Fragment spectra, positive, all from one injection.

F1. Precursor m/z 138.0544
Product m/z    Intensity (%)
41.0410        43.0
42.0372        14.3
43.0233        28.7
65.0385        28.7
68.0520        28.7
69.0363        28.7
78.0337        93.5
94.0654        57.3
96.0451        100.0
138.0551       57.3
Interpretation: Composition C7H8NO2+; not identified further. It comes off at 263 s.

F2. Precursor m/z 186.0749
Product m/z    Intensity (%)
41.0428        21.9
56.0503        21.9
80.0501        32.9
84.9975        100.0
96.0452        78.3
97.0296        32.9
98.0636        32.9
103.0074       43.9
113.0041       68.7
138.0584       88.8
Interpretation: Best ion formula, uncertain: C8H12NO4+. Some main peaks are unassigned, so the spectrum may be mixed. It comes off at 265 s.

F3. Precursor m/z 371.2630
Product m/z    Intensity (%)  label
85.0311        10.3
118.0867       7.7            C5H12NO2+
128.0731       12.9           C6H10NO2+
129.0562       7.7            C6H9O3+
182.1585       10.3
210.1509       100.0          C12H20NO2+
218.1458       10.3
227.1745       12.9
244.2040       12.9           C12H26N3O2+
337.2114       25.8
Interpretation: Likely N'-[6-[(6-amino-6-oxohexanoyl)amino]hexyl]hexanediamide, NC(=O)CCCCC(=O)NCCCCCCNC(=O)CCCCC(N)=O (C18H34N4O4, [M+H]+). A better scan would help confirm this. It comes off at 264 s.
Chance of each structure for C18H34N4O4 [M+H]+: N'-[6-[(6-amino-6-oxohexanoyl)amino]hexyl]hexanediamide, NC(=O)CCCCC(=O)NCCCCCCNC(=O)CCCCC(N)=O (0.71) | other (0.29)

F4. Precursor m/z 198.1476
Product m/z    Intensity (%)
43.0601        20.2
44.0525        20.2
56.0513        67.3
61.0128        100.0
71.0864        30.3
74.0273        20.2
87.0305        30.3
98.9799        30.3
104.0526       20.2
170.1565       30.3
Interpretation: Best ion formula, uncertain: C11H20NO2+. A better scan would help confirm this. Some main peaks are unassigned, so the spectrum may be mixed. It comes off at 263 s.

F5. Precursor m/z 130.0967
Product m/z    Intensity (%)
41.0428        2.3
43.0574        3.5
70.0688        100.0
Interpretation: Likely formula C5H11N3O ([M+H]+, ion C5H12N3O+). Some main peaks are unassigned, so the spectrum may be mixed. It comes off at 265 s.

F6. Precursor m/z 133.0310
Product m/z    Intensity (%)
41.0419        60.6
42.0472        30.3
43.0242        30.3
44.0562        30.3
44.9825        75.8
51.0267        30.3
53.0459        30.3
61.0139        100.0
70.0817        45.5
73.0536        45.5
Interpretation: Best ion formula, uncertain: C5H9O2S+. This spectrum alone may not be enough to confirm it. Some main peaks are unassigned, so the spectrum may be mixed. It comes off at 264 s.

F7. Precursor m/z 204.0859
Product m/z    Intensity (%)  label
43.0196        10.9           C2H3O+
81.0350        17.5           C5H5O+
84.0466        65.2           C4H6NO+
96.0479        62.8
97.0282        13.0           C5H5O2+
98.0622        27.2           C5H8NO+
109.0288       17.7           C6H5O2+ loss of C2H9NO3
126.0551       33.8           C6H8NO2+ loss of C2H6O3
138.0568       100.0          C7H8NO2+ loss of CH6O3
144.0699       36.2
Interpretation: Best ion formula, uncertain: C8H14NO5+. This spectrum alone may not be enough to confirm it. It comes off at 265 s.
Chance of each structure: N-acetylglucosamine, CC(=O)NC1C(O)OC(CO)C(O)C1O as [M+H-H2O]+ (0.15) | N-Acetyl-D-Mannosamine, CC(=O)NC(C=O)C(O)C(O)C(O)CO as [M+H-H2O]+ (0.06) | CC(=O)NC1C2OCC(O2)C(O)C1O as [M+H]+ (0.05) | other (0.74)

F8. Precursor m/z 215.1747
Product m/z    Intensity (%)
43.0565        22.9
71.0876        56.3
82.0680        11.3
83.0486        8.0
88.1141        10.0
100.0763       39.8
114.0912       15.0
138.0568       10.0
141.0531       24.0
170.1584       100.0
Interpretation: Best ion formula, uncertain: C11H23N2O2+. This spectrum alone may not be enough to confirm it. Some main peaks are unassigned, so the spectrum may be mixed. It comes off at 265 s.

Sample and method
Species: Haliotis discus hannai
MS platform: ABI Sciex 5600 TripleTOF
Study design: Juvenile Pacific abalone were acclimated at 10 °C or 30 °C for 62 days, then exposed to acute 31 °C heat stress. Hepatopancreas metabolomes were compared before and after heat exposure to study metabolic adaptation to heat.
Run details: material: hepatopancreas; acclimation: 30 °C for 62 days; method: positive ion mode, HILIC; treatment: 31 °C acute heat for 3 hours; chromatography: HILIC; Acquity UPLC BEH Amide (100 x 2.1mm, 1.7µm)
Data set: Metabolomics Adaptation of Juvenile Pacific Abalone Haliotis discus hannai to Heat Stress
